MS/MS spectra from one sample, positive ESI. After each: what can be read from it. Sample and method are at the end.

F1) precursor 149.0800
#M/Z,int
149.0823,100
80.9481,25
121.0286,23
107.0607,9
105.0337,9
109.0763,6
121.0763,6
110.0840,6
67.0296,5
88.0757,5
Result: Formula: undetermined. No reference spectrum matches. Elutes at 8.6 min.

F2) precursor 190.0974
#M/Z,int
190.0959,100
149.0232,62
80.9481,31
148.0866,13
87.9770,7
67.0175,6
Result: Mass differences fit C2H2O to 148.0866. Formula: undetermined. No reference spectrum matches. Elutes at 9.0 min.

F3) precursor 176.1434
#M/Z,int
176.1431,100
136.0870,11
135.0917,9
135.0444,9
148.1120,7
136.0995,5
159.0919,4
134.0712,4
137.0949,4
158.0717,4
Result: Best ion formula, uncertain: C12H18N+. Elutes at 11.8 min.

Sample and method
Acquired on: Q Exactive
Study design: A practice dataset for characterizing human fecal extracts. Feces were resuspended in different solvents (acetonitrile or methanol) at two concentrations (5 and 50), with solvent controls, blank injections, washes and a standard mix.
Sample metadata: run type: blank
Study: Fecal characterization test dataset
Accession: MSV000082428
